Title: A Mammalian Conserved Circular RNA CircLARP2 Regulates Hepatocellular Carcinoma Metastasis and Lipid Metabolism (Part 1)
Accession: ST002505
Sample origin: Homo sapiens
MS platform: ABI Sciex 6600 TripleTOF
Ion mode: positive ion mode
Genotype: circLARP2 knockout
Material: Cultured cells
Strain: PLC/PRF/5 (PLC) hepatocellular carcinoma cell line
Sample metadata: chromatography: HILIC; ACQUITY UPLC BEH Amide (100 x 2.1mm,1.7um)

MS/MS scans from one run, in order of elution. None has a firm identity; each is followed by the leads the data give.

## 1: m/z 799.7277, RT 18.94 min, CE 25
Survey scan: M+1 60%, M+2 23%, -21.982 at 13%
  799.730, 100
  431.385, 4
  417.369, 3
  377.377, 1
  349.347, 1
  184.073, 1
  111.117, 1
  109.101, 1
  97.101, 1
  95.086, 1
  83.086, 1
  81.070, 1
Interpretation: Low-mass fragments fit 111.117 C8H15+, 109.101 C8H13+, 97.101 C7H13+, 95.086 C7H11+, 83.086 C6H11+, 81.070 C6H9+. No formula scored well. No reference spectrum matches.

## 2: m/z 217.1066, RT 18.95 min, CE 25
  217.106, 100 "C10H17O5+ (precursor)"
  199.096, 10 "C10H15O4+"
  175.148, 3
  173.081, 62 "C8H13O4+"
  161.132, 9
  155.070, 69 "C8H11O3+"
  147.117, 7
  143.070, 3 "C7H11O3+"
  135.117, 13
  133.101, 5
  129.054, 9 "C6H9O3+"
  127.075, 2
  123.116, 3
  121.101, 10 "C9H13+"
  119.085, 4 "C9H11+"
  111.044, 28 "C6H7O2+"
  109.101, 7 "C8H13+"
  107.086, 6 "C8H11+"
  105.070, 2
  101.060, 4 "C5H9O2+"
  95.086, 6 "C7H11+"
  90.977, 21
  89.060, 7 "C4H9O2+"
  85.065, 3
  83.086, 4 "C6H11+"
  83.050, 4 "C5H7O+"
  81.070, 5 "C6H9+"
  80.948, 59
Interpretation: Likely formula C10H16O5 ([M+H]+, ion C10H17O5+). The spectrum may be mixed.
Candidates, with the chance of each: Lactone G (AA-DEG), O=C1CCCCC(=O)OCCOCCO1 as [M+H]+: 29%; bis(2-hydroxyethyl) hexanedioate, O=C(CCCCC(=O)OCCO)OCCO as [M+H-H2O]+: 5%; not listed: 66%

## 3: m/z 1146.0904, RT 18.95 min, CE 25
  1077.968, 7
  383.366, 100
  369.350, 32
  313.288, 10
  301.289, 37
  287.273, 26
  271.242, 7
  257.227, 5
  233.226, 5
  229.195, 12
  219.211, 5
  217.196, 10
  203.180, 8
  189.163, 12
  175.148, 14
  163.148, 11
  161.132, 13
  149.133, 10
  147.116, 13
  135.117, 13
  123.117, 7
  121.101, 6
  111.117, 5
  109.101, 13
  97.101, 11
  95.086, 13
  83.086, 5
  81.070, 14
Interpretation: Low-mass fragments fit 163.148 C12H19+, 149.133 C11H17+, 147.116 C11H15+, 135.117 C10H15+, 123.117 C9H15+, 121.101 C9H13+, 111.117 C8H15+, 109.101 C8H13+, 97.101 C7H13+, 95.086 C7H11+, 83.086 C6H11+, 81.070 C6H9+. No formula scored well. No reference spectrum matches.

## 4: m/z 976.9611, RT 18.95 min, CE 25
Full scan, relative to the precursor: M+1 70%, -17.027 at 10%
  719.679, 4
  717.673, 12
  703.694, 100 "C47H91O3+"
  691.656, 17
  689.643, 23
  677.679, 34 "C45H89O3+"
  675.659, 4
  649.646, 5
  593.583, 5
  591.569, 14
  565.555, 29 "C37H73O3+"
  563.539, 39 "C37H71O3+"
  537.522, 5
  307.298, 4
  155.179, 3
  141.163, 3
  127.148, 4
  125.132, 4 "C9H17+"
  123.117, 4
  113.132, 6 "C8H17+"
  111.117, 11 "C8H15+"
  109.101, 8 "C8H13+"
  99.117, 9 "C7H15+"
  97.101, 19 "C7H13+"
  95.086, 10 "C7H11+"
  85.102, 43 "C6H13+"
  83.086, 19 "C6H11+"
  81.070, 8 "C6H9+"
Interpretation: Best ion formula, uncertain: C63H126NO5+.

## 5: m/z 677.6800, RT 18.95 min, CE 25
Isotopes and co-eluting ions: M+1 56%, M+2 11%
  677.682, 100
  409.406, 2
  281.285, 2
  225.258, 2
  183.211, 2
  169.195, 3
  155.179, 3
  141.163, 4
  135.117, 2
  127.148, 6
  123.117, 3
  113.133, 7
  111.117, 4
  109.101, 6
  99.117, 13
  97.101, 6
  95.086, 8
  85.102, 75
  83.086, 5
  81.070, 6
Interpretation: Candidate ion formulas, none certain: C45H89O3+, score 0.89. The first would be C45H88O3 as [M+H]+. Under C45H89O3+: main product ions: 169.195 C12H25+, 155.179 C11H23+, 141.163 C10H21+, 127.148 C9H19+, 123.117 C9H15+, 113.133 C8H17+, 111.117 C8H15+, 109.101 C8H13+, 99.117 C7H15+, 97.101 C7H13+, 95.086 C7H11+, 85.102 C6H13+, 83.086 C6H11+, 81.070 C6H9+. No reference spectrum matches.

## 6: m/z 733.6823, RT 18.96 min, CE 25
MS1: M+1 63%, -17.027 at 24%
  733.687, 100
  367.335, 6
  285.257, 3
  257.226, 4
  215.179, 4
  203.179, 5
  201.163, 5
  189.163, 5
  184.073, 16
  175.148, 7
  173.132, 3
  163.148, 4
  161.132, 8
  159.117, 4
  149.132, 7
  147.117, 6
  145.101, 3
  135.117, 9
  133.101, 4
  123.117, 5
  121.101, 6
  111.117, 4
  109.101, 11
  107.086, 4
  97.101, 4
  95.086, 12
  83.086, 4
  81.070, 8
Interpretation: Low-mass fragments fit 173.132 C13H17+, 163.148 C12H19+, 161.132 C12H17+, 159.117 C12H15+, 149.132 C11H17+, 147.117 C11H15+, 135.117 C10H15+, 133.101 C10H13+, 123.117 C9H15+, 121.101 C9H13+, 111.117 C8H15+, 109.101 C8H13+, 107.086 C8H11+, 97.101 C7H13+, 95.086 C7H11+, 83.086 C6H11+, 81.070 C6H9+. No formula scored well. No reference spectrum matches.

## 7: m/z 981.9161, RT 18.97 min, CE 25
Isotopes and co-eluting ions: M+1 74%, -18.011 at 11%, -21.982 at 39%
  981.915, 100 "C63H122NaO5+ (precursor)"
  585.521, 1 "C37H70NaO3+"
  563.539, 1
  85.102, 1 "C6H13+"
Interpretation: Best ion formula, uncertain: C63H122NaO5+.

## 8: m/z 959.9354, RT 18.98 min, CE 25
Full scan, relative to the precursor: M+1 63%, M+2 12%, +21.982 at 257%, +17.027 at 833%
  717.667, 16
  703.695, 100 "C47H91O3+"
  691.658, 29
  689.646, 20 "C45H85O4+"
  688.627, 9
  677.679, 44 "C45H89O3+"
  660.599, 47
  659.594, 21
  632.570, 25
  604.534, 17
  603.535, 16
  591.571, 21 "C39H75O3+"
  565.556, 21 "C37H73O3+"
  563.538, 62
  397.403, 20
  257.247, 12 "C16H33O2+"
  125.132, 13 "C9H17+"
  123.117, 11 "C9H15+"
  121.101, 10 "C9H13+"
  113.133, 9 "C8H17+"
  111.117, 37 "C8H15+"
  109.101, 22 "C8H13+"
  99.117, 15 "C7H15+"
  97.101, 60 "C7H13+"
  95.086, 31 "C7H11+"
  85.102, 84 "C6H13+"
  83.086, 53 "C6H11+"
  81.070, 23 "C6H9+"
Interpretation: Best ion formula, uncertain: C63H123O5+.

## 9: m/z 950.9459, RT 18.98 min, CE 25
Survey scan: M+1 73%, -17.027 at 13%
  705.711, 2
  691.659, 18
  677.679, 100 "C45H89O3+"
  663.627, 18
  565.554, 29 "C37H73O3+"
  537.523, 30
  239.236, 3
  169.194, 2
  155.179, 3
  141.164, 3
  127.148, 3
  123.117, 2
  113.132, 5 "C8H17+"
  109.101, 3
  99.117, 9 "C7H15+"
  97.101, 4
  95.086, 4
  85.101, 42 "C6H13+"
  83.086, 2
  81.070, 3
Interpretation: Best ion formula, uncertain: C61H124NO5+.

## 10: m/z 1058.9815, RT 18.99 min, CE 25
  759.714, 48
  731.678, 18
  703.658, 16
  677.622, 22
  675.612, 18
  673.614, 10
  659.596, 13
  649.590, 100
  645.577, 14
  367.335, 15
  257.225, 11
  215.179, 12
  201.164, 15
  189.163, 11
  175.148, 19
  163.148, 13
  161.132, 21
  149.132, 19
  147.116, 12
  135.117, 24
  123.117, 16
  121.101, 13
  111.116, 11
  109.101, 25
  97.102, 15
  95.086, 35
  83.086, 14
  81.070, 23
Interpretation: Low-mass fragments fit 163.148 C12H19+, 161.132 C12H17+, 135.117 C10H15+, 123.117 C9H15+, 121.101 C9H13+, 111.116 C8H15+, 109.101 C8H13+, 97.102 C7H13+, 95.086 C7H11+, 83.086 C6H11+, 81.070 C6H9+. No formula scored well. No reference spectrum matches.

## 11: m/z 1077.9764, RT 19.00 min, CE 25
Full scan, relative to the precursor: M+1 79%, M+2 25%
  1077.973, 100 "C69H130NaO6+ (precursor)"
  795.718, 3 "C51H96NaO4+"
  773.734, 2
  739.659, 1
  717.670, 1
  711.626, 3 "C45H84NaO4+"
  709.611, 3 "C45H82NaO4+"
  689.642, 2 "C43H86NaO4+"
  687.628, 1
  683.594, 1 "C43H80NaO4+"
  681.574, 2
  661.613, 1
  659.599, 1 "C43H79O4+"
  184.073, 1 "C9H12O4+•"
  109.101, 1 "C8H13+"
  97.101, 1 "C7H13+"
  95.086, 1 "C7H11+"
  83.086, 1 "C6H11+"
  81.070, 1 "C6H9+"
Interpretation: Best ion formula, uncertain: C69H130NaO6+.

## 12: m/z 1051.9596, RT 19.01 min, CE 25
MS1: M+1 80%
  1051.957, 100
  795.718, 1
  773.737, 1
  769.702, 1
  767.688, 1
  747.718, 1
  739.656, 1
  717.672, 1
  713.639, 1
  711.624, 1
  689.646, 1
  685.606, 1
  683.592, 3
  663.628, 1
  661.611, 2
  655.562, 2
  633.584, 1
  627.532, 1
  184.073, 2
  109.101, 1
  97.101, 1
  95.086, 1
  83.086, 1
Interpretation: Low-mass fragments fit 109.101 C8H13+, 97.101 C7H13+, 95.086 C7H11+. No formula scored well. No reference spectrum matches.

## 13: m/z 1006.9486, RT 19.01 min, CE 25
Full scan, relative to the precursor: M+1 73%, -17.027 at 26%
  733.693, 37
  707.669, 17 "C49H87O2+"
  705.668, 11
  677.645, 8 "C44H85O4+"
  651.606, 13 "C45H79O2+"
  649.590, 12
  623.575, 100 "C43H75O2+"
  593.547, 8
  367.335, 32 "C27H43+"
  257.223, 12
  243.210, 11 "C18H27+"
  229.196, 8 "C17H25+"
  217.194, 9 "C16H25+"
  215.179, 17 "C16H23+"
  203.179, 15 "C15H23+"
  201.163, 24 "C15H21+"
  189.163, 14 "C14H21+"
  175.147, 17 "C13H19+"
  163.148, 14 "C12H19+"
  161.132, 22 "C12H17+"
  149.132, 21 "C11H17+"
  147.116, 13 "C11H15+"
  135.116, 19 "C10H15+"
  121.101, 9 "C9H13+"
  109.101, 20 "C8H13+"
  107.086, 8 "C8H11+"
  95.086, 23 "C7H11+"
  81.070, 14 "C6H9+"
Interpretation: Best ion formula, uncertain: C67H124NO4+.

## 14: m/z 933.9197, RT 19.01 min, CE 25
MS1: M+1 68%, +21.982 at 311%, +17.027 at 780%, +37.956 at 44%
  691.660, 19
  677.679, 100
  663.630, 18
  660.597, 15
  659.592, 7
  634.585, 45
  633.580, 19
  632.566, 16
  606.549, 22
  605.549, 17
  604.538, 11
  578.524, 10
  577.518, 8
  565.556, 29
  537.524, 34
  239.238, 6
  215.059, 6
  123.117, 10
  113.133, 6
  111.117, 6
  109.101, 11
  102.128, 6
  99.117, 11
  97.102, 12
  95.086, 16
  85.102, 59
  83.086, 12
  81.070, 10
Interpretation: Low-mass fragments fit 123.117 C9H15+, 113.133 C8H17+, 111.117 C8H15+, 109.101 C8H13+, 102.128 C6H16N+, 99.117 C7H15+, 97.102 C7H13+, 95.086 C7H11+, 85.102 C6H13+, 83.086 C6H11+, 81.070 C6H9+. No formula scored well. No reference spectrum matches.

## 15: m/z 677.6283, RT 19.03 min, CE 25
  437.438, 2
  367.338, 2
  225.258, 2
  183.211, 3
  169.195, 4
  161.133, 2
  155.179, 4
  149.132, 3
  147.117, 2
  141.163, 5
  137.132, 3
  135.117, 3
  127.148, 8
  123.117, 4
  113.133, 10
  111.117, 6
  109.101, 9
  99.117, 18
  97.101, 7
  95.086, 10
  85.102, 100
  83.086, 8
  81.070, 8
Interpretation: Low-mass fragments fit 141.163 C10H21+, 127.148 C9H19+, 113.133 C8H17+, 111.117 C8H15+, 109.101 C8H13+, 99.117 C7H15+, 97.101 C7H13+, 95.086 C7H11+, 85.102 C6H13+, 83.086 C6H11+, 81.070 C6H9+. Candidate ion formulas, none certain: C41H81N4O3+, score 0.15. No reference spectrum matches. The spectrum may be mixed.

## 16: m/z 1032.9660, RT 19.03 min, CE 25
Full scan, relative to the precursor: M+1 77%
  733.686, 28 "C51H89O2+"
  677.623, 8 "C47H81O2+"
  649.590, 100 "C45H77O2+"
  621.558, 9
  367.335, 15
  257.226, 8
  243.210, 7 "C18H27+"
  217.194, 6
  215.179, 8
  203.179, 9 "C15H23+"
  201.163, 15 "C15H21+"
  189.163, 11 "C14H21+"
  175.148, 13 "C13H19+"
  163.147, 11 "C12H19+"
  161.132, 16 "C12H17+"
  159.117, 7 "C12H15+"
  149.132, 13 "C11H17+"
  147.116, 12 "C11H15+"
  137.132, 6 "C10H17+"
  135.117, 15 "C10H15+"
  123.117, 8 "C9H15+"
  121.101, 9 "C9H13+"
  111.117, 6 "C8H15+"
  109.101, 16 "C8H13+"
  107.085, 8 "C8H11+"
  95.086, 18 "C7H11+"
  83.086, 6 "C6H11+"
  81.070, 15 "C6H9+"
Interpretation: Best ion formula, uncertain: C69H126NO4+.
Candidates for C69H122O4 [M+NH4]+, with the chance of each: CCCCCCCCC=CCCCCCCCCCCCCCC(=O)OC1CCC2(C)C(=CCC3C2CCC2(C)C(C(C)C(CCC(C)C)OC(=O)CCCCCCCC=CCCCCCCCC)CCC32)C1 (in silico): 5%; CCCCCCCCC=CCCCCCCCC(=O)OCCCCCCCCC=CCCCCCCCCCCCCCC(=O)OC1CCC2(C)C(=CCC3C2CCC2(C)C(C(C)CCCC(C)C)CCC32)C1 (in silico): 4%; CCCCCCCCC=CCCCCCCCCCCCCCC(=O)OC1CCC2(C)C(=CCC3C2CCC2(C)C(C(C)CCCC(C)COC(=O)CCCCCCCC=CCCCCCCCC)CCC32)C1 (in silico): 3%; not listed: 88%

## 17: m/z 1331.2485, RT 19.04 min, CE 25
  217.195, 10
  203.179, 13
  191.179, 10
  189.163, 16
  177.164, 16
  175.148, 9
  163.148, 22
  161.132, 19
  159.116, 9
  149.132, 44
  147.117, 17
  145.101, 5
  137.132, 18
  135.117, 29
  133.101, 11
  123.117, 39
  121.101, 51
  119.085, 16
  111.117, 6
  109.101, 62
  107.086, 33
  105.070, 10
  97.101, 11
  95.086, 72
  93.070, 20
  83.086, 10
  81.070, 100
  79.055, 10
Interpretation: Low-mass fragments fit 163.148 C12H19+, 161.132 C12H17+, 159.116 C12H15+, 149.132 C11H17+, 147.117 C11H15+, 145.101 C11H13+, 137.132 C10H17+, 135.117 C10H15+, 133.101 C10H13+, 123.117 C9H15+, 121.101 C9H13+, 119.085 C9H11+, 111.117 C8H15+, 109.101 C8H13+, 107.086 C8H11+, 105.070 C8H9+, 97.101 C7H13+, 95.086 C7H11+, 93.070 C7H9+, 83.086 C6H11+, 81.070 C6H9+, 79.055 C6H7+. No formula scored well. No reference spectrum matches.

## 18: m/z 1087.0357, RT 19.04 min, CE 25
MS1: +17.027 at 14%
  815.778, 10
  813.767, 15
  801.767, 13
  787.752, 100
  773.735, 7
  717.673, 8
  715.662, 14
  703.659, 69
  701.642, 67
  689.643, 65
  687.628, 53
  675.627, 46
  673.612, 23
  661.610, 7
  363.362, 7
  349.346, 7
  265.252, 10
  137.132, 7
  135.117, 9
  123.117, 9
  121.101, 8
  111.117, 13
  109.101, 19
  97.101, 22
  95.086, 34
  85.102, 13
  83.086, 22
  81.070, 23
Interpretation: Low-mass fragments fit 137.132 C10H17+, 135.117 C10H15+, 123.117 C9H15+, 121.101 C9H13+, 111.117 C8H15+, 109.101 C8H13+, 97.101 C7H13+, 95.086 C7H11+, 85.102 C6H13+, 83.086 C6H11+, 81.070 C6H9+. No formula scored well. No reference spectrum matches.

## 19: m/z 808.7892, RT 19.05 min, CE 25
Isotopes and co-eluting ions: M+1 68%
  749.506, 11
  625.514, 20
  603.535, 5
  537.482, 5
  535.470, 5
  369.351, 100 "C27H45+"
  287.274, 4 "C21H35+"
  259.242, 5 "C19H31+"
  247.242, 5 "C18H31+"
  243.210, 7 "C18H27+"
  233.226, 4 "C17H29+"
  215.179, 5 "C16H23+"
  203.180, 5 "C15H23+"
  189.163, 5
  184.073, 17
  175.148, 8 "C13H19+"
  161.132, 13 "C12H17+"
  149.132, 7 "C11H17+"
  147.116, 13 "C11H15+"
  146.982, 20
  135.117, 11 "C10H15+"
  121.101, 4
  111.117, 5 "C8H15+"
  109.101, 7 "C8H13+"
  95.086, 8 "C7H11+"
  86.097, 6
  83.086, 5 "C6H11+"
  81.070, 5 "C6H9+"
Interpretation: A weak lead: CE 28:1, C55H98O2, [M+NH4]+.
